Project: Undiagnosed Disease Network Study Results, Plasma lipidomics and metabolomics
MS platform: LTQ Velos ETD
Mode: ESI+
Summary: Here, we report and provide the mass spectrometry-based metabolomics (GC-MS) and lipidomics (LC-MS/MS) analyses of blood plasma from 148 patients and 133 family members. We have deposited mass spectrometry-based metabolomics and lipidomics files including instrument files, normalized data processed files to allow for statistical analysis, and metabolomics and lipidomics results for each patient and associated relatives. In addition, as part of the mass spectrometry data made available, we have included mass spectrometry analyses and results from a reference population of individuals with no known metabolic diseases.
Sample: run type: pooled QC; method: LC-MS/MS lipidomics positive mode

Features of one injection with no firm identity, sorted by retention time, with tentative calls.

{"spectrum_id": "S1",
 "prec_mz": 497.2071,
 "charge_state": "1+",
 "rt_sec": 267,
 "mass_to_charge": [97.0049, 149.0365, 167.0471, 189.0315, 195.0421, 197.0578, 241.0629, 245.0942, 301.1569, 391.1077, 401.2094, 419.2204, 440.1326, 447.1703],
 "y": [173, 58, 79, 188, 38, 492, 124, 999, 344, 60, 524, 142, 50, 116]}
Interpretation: Ion formula probably C21H39O9P2+. (p = 0.51).
Peak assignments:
447.1703 C20H33O7P2+ loss of CH6O2
401.2094 C20H34O6P+ loss of CH5O3P
301.1569 C15H26O4P+ loss of C6H13O5P
245.0942 C11H18O4P+
241.0629 C11H14O4P+
197.0578 C6H14O5P+
189.0315 C7H10O4P+
167.0471 C5H12O4P+
149.0365 C5H10O3P+
97.0049 CH6O3P+

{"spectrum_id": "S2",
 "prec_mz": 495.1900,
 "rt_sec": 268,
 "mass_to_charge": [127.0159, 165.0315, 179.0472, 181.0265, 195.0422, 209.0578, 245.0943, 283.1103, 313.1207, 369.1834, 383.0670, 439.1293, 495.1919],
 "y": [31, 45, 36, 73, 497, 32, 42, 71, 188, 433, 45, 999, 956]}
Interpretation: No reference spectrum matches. Tentative formulas, best first: C21H37O9P2+ (score 0.71, explains 100%). If right, neutral C21H36O9P2, [M+H]+. If C21H37O9P2+: fragments: 439.1293 C17H29O9P2+, 383.0670 C13H21O9P2+, 369.1834 C19H30O5P+, 313.1207 C15H22O5P+, 283.1103 C14H20O4P+, 245.0943 C11H18O4P+, 195.0422 C6H12O5P+, 181.0265 C5H10O5P+, 165.0315 C5H10O4P+. Precursor loses C4H8 to 439.1293.

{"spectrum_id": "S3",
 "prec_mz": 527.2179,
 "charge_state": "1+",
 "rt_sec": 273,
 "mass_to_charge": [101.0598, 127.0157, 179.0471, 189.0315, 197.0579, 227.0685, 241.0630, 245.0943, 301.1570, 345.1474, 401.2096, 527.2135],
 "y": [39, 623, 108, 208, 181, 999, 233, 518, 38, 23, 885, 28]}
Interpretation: Ion C22H41O10P2+, likely [M+H]+ of C22H40O10P2; structure open. (p = 0.81).
Peak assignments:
527.2135 precursor
401.2096 C20H34O6P+ loss of C2H7O4P
245.0943 C11H18O4P+
241.0630 C11H14O4P+
227.0685 C7H16O6P+
197.0579 C6H14O5P+
189.0315 C7H10O4P+
179.0471 C6H12O4P+
127.0157 C2H8O4P+
Chance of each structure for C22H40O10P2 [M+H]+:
COP(=O)(OC)OCC(CO)(CO)COP(=O)(OC)Oc1ccc(C(C)(C)C)cc1C(C)(C)C (in silico) 0.14
other 0.86

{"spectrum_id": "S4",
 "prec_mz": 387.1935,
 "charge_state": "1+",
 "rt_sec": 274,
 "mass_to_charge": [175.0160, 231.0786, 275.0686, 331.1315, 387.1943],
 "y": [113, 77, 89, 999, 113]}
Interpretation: Ion formula probably C22H23N6O+. May be an in-source fragment. (p = 0.68).
Peak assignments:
387.1943 precursor
331.1315 C18H15N6O+ loss of C4H8

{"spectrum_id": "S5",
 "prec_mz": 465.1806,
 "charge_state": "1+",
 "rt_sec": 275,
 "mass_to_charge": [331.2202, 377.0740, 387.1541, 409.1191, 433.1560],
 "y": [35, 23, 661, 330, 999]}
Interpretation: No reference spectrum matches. Tentative formulas, best first: C21H29N4O6S+ (score 0.15, explains 84%). Precursor loses CH4O to 433.1560, C4H8 to 409.1191.

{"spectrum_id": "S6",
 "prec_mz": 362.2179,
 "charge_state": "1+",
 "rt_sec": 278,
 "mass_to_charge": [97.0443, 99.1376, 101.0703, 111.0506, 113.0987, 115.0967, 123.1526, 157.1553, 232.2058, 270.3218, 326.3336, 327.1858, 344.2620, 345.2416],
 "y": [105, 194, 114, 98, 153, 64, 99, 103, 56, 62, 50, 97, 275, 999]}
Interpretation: Ion formula probably C17H32NO7+. A better scan would help confirm this. Much of the strong signal is not assigned to this ion.

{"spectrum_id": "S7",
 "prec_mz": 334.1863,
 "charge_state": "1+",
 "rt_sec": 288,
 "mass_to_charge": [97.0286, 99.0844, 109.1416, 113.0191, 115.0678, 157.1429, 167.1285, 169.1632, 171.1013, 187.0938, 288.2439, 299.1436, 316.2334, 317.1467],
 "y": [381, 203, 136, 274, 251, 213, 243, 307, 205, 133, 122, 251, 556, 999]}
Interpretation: Ion formula C15H28NO7+; adduct and structure open. A better scan would help confirm this.

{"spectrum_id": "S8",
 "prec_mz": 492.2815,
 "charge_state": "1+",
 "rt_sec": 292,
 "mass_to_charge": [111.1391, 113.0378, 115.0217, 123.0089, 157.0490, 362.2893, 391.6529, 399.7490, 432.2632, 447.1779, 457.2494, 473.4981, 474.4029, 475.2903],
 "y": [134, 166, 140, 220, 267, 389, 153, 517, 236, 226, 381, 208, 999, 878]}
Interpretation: Ion formula probably C23H42NO10+. A better scan would help confirm this.
